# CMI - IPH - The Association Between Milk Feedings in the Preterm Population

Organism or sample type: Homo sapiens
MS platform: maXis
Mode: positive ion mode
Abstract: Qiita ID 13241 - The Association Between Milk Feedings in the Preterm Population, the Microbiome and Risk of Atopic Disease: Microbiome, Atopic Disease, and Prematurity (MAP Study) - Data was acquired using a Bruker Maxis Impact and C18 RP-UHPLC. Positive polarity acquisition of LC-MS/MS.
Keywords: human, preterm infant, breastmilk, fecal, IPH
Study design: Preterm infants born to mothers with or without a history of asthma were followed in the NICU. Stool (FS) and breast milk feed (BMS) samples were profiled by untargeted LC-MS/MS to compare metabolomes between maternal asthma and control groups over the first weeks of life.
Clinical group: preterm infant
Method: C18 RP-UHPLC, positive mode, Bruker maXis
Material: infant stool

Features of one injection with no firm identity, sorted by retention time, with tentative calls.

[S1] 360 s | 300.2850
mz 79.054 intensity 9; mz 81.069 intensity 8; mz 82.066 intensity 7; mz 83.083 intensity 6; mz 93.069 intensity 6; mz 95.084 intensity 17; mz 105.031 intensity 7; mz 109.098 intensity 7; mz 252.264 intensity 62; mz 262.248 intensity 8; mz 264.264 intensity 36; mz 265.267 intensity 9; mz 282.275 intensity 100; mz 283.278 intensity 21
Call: Mass differences fit H2O to 282.275, 2 H2O to 264.264. Fragments with one fitting formula: 93.069 C7H9+, 82.066 C5H8N+, 79.054 C6H7+. Formula: undetermined. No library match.

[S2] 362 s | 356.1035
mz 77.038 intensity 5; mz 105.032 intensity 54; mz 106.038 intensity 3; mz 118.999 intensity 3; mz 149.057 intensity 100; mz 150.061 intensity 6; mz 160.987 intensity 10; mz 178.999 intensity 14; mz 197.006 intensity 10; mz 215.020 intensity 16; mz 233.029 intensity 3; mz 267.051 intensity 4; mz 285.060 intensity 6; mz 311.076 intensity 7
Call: Formula candidates: C16H17F3N3OS+ (score 0.89, explains 81%). The first would be C16H16F3N3OS as [M+H]+. Under C16H17F3N3OS+: main product ions: 160.987 C6H3F2OS+, 149.057 C7H8F3+, 77.038 C6H5+. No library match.

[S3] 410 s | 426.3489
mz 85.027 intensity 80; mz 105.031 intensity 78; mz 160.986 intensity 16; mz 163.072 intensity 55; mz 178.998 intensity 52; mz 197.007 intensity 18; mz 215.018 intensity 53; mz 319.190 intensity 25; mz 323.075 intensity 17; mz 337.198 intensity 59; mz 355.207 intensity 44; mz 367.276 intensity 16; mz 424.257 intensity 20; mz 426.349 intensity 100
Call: Mass differences fit C3H9N to 367.276. Formula: undetermined. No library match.

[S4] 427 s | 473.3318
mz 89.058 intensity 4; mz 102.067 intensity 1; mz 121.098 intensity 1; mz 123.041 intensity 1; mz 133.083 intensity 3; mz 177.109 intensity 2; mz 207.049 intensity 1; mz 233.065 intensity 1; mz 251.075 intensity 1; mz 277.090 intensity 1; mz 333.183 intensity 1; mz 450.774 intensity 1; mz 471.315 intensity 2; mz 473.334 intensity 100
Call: Formula: undetermined. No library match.

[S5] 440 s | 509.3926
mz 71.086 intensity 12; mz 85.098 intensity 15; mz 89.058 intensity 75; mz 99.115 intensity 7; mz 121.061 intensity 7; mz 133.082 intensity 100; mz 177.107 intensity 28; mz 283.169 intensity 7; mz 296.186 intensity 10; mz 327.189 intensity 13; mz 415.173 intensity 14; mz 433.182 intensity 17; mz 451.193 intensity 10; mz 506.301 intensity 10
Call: Fragments with one fitting formula: 71.086 C5H11+. Formula: undetermined. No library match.

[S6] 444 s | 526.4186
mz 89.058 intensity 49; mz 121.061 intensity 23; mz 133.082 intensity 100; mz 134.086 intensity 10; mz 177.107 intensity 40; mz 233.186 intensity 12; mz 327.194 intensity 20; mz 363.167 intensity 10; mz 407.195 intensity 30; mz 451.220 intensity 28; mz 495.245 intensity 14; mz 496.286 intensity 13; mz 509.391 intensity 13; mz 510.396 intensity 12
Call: Mass differences fit NH3 to 509.391. Formula: undetermined. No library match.

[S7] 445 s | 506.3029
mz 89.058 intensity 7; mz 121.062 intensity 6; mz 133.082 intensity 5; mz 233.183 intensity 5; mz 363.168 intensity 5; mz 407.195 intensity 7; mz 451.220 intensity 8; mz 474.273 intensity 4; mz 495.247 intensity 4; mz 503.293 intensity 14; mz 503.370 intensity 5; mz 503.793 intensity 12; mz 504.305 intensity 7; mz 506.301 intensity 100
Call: Formula: undetermined. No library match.

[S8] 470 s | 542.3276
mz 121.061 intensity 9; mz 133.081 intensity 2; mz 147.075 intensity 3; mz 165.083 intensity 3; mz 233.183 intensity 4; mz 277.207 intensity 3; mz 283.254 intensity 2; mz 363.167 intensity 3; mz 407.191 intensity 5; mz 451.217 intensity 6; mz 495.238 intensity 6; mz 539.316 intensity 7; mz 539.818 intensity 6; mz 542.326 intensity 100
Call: Formula: undetermined. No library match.
